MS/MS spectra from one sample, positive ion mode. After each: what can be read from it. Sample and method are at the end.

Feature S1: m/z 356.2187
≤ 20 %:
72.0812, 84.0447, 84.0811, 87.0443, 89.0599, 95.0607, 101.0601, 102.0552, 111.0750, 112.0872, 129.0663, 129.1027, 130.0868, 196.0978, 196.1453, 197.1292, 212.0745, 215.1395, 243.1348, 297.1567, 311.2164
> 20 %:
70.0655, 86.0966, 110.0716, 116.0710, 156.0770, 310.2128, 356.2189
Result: Ion formula probably C17H30N3O5+. This scan alone may not settle the call. (p = 0.89). tR 126 s.
Peak formulas, by exact mass: 70.0655 = C4H8N+; 72.0812 = C4H10N+; 84.0447 = C4H6NO+; 84.0811 = C5H10N+; 86.0966 = C5H12N+; 87.0443 = C4H7O2+; 95.0607 = C5H7N2+; 101.0601 = C5H9O2+; 102.0552 = C4H8NO2+; 110.0716 = C5H8N3+; 112.0872 = C5H10N3+; 116.0710 = C5H10NO2+; 129.0663 = C5H9N2O2+; 129.1027 = C6H13N2O+; 130.0868 = C6H12NO2+; 156.0770 = C6H10N3O2+; 196.0978 = C10H14NO3+ (C7H16N2O2 lost); 196.1453 = C10H18N3O+ (C7H12O4 lost); 197.1292 = C10H17N2O2+ (C7H13NO3 lost); 215.1395 = C10H19N2O3+ (C7H11NO2 lost); 243.1348 = C11H19N2O4+ (C6H11NO lost); 310.2128 = C16H28N3O3+ (CH2O2 lost); 356.2189 = C17H30N3O5+ (precursor)

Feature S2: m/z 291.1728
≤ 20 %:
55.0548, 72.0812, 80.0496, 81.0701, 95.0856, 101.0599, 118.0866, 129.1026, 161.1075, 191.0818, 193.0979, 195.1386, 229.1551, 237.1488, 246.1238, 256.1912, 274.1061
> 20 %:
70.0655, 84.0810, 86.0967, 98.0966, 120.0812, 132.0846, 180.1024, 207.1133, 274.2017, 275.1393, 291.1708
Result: Fragments with one fitting formula: 129.1026 C6H13N2O+, 118.0866 C5H12NO2+, 101.0599 C5H9O2+, 98.0966 C6H12N+, 95.0856 C7H11+, 86.0967 C5H12N+, 84.0810 C5H10N+, 81.0701 C6H9+, 80.0496 C5H6N+, 72.0812 C4H10N+, 70.0655 C4H8N+, 55.0548 C4H7+. Commonly read as 86.0967 (leucine or isoleucine immonium), 84.0810 (lysine or pipecolate immonium), 70.0655 (proline immonium), though other structures fit. tR 137 s.

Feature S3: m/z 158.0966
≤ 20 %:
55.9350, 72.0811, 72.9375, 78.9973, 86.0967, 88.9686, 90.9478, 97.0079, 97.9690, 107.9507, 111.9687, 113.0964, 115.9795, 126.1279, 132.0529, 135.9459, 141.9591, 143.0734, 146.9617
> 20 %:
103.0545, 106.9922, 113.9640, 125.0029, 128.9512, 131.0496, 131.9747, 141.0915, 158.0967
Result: Composition C11H12N+; not identified further. May be an in-source fragment. Much of the strong signal is not assigned to this ion. tR 140 s.

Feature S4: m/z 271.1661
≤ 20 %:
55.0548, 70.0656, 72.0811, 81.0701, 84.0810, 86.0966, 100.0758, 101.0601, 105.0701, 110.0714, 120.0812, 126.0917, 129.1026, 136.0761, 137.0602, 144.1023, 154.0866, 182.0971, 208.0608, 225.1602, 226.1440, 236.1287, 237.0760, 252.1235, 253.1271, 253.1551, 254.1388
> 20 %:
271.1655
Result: Ion formula probably C13H23N2O4+. This scan alone may not settle the call. (p = 0.67). tR 137 s.
Peak formulas, by exact mass: 55.0548 = C4H7+; 70.0656 = C4H8N+; 72.0811 = C4H10N+ (C9H13NO4 lost); 81.0701 = C6H9+ (C7H14N2O4 lost); 84.0810 = C5H10N+ (C8H13NO4 lost); 86.0966 = C5H12N+ (C8H11NO4 lost); 100.0758 = C5H10NO+ (C8H13NO3 lost); 101.0601 = C5H9O2+ (C8H14N2O2 lost); 105.0701 = C8H9+ (C5H14N2O4 lost); 120.0812 = C8H10N+ (C5H13NO4 lost); 126.0917 = C7H12NO+ (C6H11NO3 lost); 129.1026 = C6H13N2O+ (C7H10O3 lost); 136.0761 = C8H10NO+ (C5H13NO3 lost); 137.0602 = C8H9O2+ (C5H14N2O2 lost); 144.1023 = C7H14NO2+ (C6H9NO2 lost); 154.0866 = C8H12NO2+ (C5H11NO2 lost); 182.0971 = C13H12N+ (H11NO4 lost); 225.1602 = C12H21N2O2+ (CH2O2 lost); 226.1440 = C12H20NO3+ (CH3NO lost); 236.1287 = C13H18NO3+ (H2O + NH3 lost); 253.1551 = C13H21N2O3+ (H2O lost); 254.1388 = C13H20NO4+ (NH3 lost); 271.1655 = C13H23N2O4+ (precursor)

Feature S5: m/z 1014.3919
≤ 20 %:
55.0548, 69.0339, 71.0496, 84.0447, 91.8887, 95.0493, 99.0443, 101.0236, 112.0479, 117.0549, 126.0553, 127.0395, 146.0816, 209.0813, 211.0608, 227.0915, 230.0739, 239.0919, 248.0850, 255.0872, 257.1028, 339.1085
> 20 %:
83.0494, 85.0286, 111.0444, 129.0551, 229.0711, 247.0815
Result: Fragments with one fitting formula: 146.0816 C6H12NO3+, 129.0551 C6H9O3+, 126.0553 C6H8NO2+, 117.0549 C5H9O3+, 111.0444 C6H7O2+, 101.0236 C4H5O3+, 99.0443 C5H7O2+, 85.0286 C4H5O2+, 84.0447 C4H6NO+, 83.0494 C5H7O+, 69.0339 C4H5O+. tR 133 s.

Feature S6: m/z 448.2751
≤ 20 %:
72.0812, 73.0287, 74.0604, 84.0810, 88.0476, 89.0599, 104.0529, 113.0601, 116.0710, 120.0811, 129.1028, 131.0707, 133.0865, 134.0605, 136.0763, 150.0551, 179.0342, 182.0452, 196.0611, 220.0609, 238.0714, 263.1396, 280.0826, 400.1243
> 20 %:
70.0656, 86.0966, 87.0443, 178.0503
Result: Ion formula probably C18H42NO11+. (p = 0.61). tR 145 s.
Peak formulas, by exact mass: 73.0287 = C3H5O2+; 87.0443 = C4H7O2+; 89.0599 = C4H9O2+; 113.0601 = C6H9O2+; 131.0707 = C6H11O3+; 133.0865 = C6H13O3+; 150.0551 = C8H8NO2+; 178.0503 = C9H8NO3+; 179.0342 = C9H7O4+; 182.0452 = C8H8NO4+; 196.0611 = C9H10NO4+

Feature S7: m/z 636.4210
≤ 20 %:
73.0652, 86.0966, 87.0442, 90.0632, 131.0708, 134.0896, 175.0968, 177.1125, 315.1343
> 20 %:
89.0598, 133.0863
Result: Ranked ion formulas (unconfirmed): C32H59N3NaO8+ (score 0.45, explains 84%). Fragments with one fitting formula: 133.0863 C6H13O3+, 89.0598 C4H9O2+, 87.0442 C4H7O2+. Commonly read as 133.0863 (polyethylene glycol unit), 89.0598 (polyethylene glycol unit), though other structures fit. tR 169 s.

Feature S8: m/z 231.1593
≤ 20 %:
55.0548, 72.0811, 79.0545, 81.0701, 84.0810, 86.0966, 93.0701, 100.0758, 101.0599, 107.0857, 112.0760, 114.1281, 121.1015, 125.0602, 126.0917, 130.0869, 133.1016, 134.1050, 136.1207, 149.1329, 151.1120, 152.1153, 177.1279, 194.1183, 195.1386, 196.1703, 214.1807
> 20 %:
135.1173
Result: Fragments with one fitting formula: 114.1281 C7H16N+, 101.0599 C5H9O2+, 86.0966 C5H12N+, 84.0810 C5H10N+, 72.0811 C4H10N+. tR 156 s.

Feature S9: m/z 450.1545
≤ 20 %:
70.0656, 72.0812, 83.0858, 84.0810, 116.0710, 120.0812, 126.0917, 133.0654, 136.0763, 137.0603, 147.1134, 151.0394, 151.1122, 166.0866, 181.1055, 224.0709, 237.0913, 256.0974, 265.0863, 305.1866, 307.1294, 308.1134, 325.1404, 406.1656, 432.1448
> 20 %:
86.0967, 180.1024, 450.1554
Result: Ion C25H24NO7+, likely [M+H]+ of C25H23NO7; structure open. (p = 0.76). tR 172 s.
Peak formulas, by exact mass: 70.0656 = C4H8N+; 72.0812 = C4H10N+; 83.0858 = C6H11+; 84.0810 = C5H10N+; 86.0967 = C5H12N+; 116.0710 = C5H10NO2+; 120.0812 = C8H10N+; 126.0917 = C7H12NO+; 133.0654 = C9H9O+; 136.0763 = C8H10NO+; 137.0603 = C8H9O2+; 151.0394 = C8H7O3+; 151.1122 = C10H15O+; 166.0866 = C9H12NO2+; 180.1024 = C10H14NO2+; 224.0709 = C14H10NO2+; 237.0913 = C16H13O2+; 256.0974 = C15H14NO3+ (C10H10O4 lost); 265.0863 = C17H13O3+ (C8H11NO4 lost); 308.1134 = C15H18NO6+ (C10H6O lost); 406.1656 = C24H24NO5+ (CO2 lost); 432.1448 = C25H22NO6+ (H2O lost); 450.1554 = C25H24NO7+ (precursor)

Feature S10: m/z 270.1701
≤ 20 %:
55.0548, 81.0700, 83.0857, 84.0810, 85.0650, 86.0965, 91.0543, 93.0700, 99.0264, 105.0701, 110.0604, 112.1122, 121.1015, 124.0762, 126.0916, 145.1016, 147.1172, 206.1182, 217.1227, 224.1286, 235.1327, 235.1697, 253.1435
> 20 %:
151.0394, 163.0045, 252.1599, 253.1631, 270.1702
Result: Ion formula probably C14H24NO4+. (p = 0.83). tR 175 s.
Peak formulas, by exact mass: 55.0548 = C4H7+; 81.0700 = C6H9+ (C8H15NO4 lost); 83.0857 = C6H11+ (C8H13NO4 lost); 84.0810 = C5H10N+ (C9H14O4 lost); 85.0650 = C5H9O+ (C9H15NO3 lost); 86.0965 = C5H12N+ (C9H12O4 lost); 91.0543 = C7H7+ (C7H17NO4 lost); 93.0700 = C7H9+ (C7H15NO4 lost); 105.0701 = C8H9+ (C6H15NO4 lost); 110.0604 = C6H8NO+ (C8H16O3 lost); 112.1122 = C7H14N+ (C7H10O4 lost); 121.1015 = C9H13+ (C5H11NO4 lost); 124.0762 = C7H10NO+ (C7H14O3 lost); 126.0916 = C7H12NO+ (C7H12O3 lost); 145.1016 = C11H13+ (C3H11NO4 lost); 147.1172 = C11H15+ (C3H9NO4 lost); 206.1182 = C12H16NO2+ (C2H8O2 lost); 217.1227 = C14H17O2+ (2 H2O + NH3 lost); 224.1286 = C12H18NO3+ (C2H6O lost); 235.1327 = C14H19O3+ (H2O + NH3 lost); 252.1599 = C14H22NO3+ (H2O lost); 253.1435 = C14H21O4+ (NH3 lost); 270.1702 = C14H24NO4+ (precursor)

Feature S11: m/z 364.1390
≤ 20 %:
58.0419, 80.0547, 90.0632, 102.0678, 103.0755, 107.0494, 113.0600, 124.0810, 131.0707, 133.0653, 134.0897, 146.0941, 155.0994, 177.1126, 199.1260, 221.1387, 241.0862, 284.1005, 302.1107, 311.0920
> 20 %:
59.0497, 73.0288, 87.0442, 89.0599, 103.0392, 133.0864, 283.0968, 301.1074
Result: Ion C18H22NO7+, likely [M+NH4]+ of C18H18O7; structure open. This scan alone may not settle the call. (p = 0.87). tR 174 s.
Peak formulas, by exact mass: 59.0497 = C3H7O+; 73.0288 = C3H5O2+; 87.0442 = C4H7O2+; 89.0599 = C4H9O2+; 103.0392 = C4H7O3+; 103.0755 = C5H11O2+; 107.0494 = C7H7O+; 113.0600 = C6H9O2+; 131.0707 = C6H11O3+; 133.0653 = C9H9O+; 133.0864 = C6H13O3+; 177.1126 = C8H17O4+ (C10H5NO3 lost); 241.0862 = C15H13O3+ (C3H9NO4 lost); 283.0968 = C17H15O4+ (CH7NO3 lost); 301.1074 = C17H17O5+ (CH5NO2 lost); 311.0920 = C18H15O5+ (2 H2O + NH3 lost)

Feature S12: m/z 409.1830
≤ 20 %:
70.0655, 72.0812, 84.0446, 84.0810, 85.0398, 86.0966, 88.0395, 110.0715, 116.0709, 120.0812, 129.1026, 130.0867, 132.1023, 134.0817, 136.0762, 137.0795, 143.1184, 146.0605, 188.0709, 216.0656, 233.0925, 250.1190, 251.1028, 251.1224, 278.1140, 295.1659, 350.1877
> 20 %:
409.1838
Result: Fragments with one fitting formula: 143.1184 C7H15N2O+, 136.0762 C8H10NO+, 134.0817 C5H12NO3+, 132.1023 C6H14NO2+, 130.0867 C6H12NO2+, 129.1026 C6H13N2O+, 120.0812 C8H10N+, 116.0709 C5H10NO2+, 110.0715 C5H8N3+, 88.0395 C3H6NO2+, 86.0966 C5H12N+, 85.0398 C3H5N2O+, 84.0810 C5H10N+, 84.0446 C4H6NO+, 72.0812 C4H10N+, 70.0655 C4H8N+. Commonly read as 136.0762 (tyrosine immonium), 120.0812 (phenylalanine immonium), 86.0966 (leucine or isoleucine immonium), though other structures fit. tR 144 s.

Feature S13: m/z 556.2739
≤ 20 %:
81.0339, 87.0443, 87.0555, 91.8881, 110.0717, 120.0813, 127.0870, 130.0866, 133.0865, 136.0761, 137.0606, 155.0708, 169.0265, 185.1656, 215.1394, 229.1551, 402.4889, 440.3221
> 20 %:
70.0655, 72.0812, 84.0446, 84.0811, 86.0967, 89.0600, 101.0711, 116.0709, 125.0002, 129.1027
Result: Fragments with one fitting formula: 155.0708 C8H11O3+, 136.0761 C8H10NO+, 133.0865 C6H13O3+, 130.0866 C6H12NO2+, 129.1027 C6H13N2O+, 127.0870 C6H11N2O+, 120.0813 C8H10N+, 116.0709 C5H10NO2+, 110.0717 C5H8N3+, 101.0711 C4H9N2O+, 89.0600 C4H9O2+, 87.0555 C3H7N2O+, 87.0443 C4H7O2+, 86.0967 C5H12N+, 84.0811 C5H10N+, 84.0446 C4H6NO+, 81.0339 C5H5O+, 72.0812 C4H10N+, 70.0655 C4H8N+. Commonly read as 120.0813 (phenylalanine immonium), 89.0600 (polyethylene glycol unit), 86.0967 (leucine or isoleucine immonium), though other structures fit. tR 142 s.

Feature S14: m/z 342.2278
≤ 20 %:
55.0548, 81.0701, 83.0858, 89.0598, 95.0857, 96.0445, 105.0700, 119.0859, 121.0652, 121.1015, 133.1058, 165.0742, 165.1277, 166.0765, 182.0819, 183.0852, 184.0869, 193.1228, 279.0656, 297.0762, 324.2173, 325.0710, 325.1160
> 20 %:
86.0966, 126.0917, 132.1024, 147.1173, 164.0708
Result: Ion C18H32NO5+, likely [M+H]+ of C18H31NO5; structure open. (p = 0.88). tR 184 s.
Peak formulas, by exact mass: 55.0548 = C4H7+; 81.0701 = C6H9+; 83.0858 = C6H11+; 86.0966 = C5H12N+; 95.0857 = C7H11+; 96.0445 = C5H6NO+; 105.0700 = C8H9+; 119.0859 = C9H11+; 121.0652 = C8H9O+; 121.1015 = C9H13+; 126.0917 = C7H12NO+; 132.1024 = C6H14NO2+; 147.1173 = C11H15+ (C7H17NO5 lost); 164.0708 = C9H10NO2+ (C9H22O3 lost); 165.1277 = C11H17O+ (C7H15NO4 lost); 182.0819 = C9H12NO3+ (C9H20O2 lost); 193.1228 = C12H17O2+ (C6H15NO3 lost); 324.2173 = C18H30NO4+ (H2O lost)

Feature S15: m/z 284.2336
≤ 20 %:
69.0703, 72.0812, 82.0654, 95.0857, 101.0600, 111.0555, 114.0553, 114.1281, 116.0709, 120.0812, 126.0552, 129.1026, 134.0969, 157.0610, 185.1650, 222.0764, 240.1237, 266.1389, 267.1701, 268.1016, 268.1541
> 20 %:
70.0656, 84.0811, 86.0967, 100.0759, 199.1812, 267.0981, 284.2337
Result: Fragments with one fitting formula: 134.0969 C9H12N+, 129.1026 C6H13N2O+, 126.0552 C6H8NO2+, 120.0812 C8H10N+, 116.0709 C5H10NO2+, 114.1281 C7H16N+, 114.0553 C5H8NO2+, 111.0555 C5H7N2O+, 101.0600 C5H9O2+, 100.0759 C5H10NO+, 95.0857 C7H11+, 86.0967 C5H12N+, 84.0811 C5H10N+, 82.0654 C5H8N+, 72.0812 C4H10N+, 70.0656 C4H8N+, 69.0703 C5H9+. Commonly read as 86.0967 (leucine or isoleucine immonium), 84.0811 (lysine or pipecolate immonium), 70.0656 (proline immonium), though other structures fit. tR 148 s.

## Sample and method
Species: Homo sapiens
Instrument: Q Exactive
Study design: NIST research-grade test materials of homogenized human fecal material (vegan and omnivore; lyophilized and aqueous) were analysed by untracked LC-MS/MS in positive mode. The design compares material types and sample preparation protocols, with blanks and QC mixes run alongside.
Material: feces
Extract: methanol-water (1:1)
Method: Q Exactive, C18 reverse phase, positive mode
Material form: lyophilized
Treatment: vegan diet
Data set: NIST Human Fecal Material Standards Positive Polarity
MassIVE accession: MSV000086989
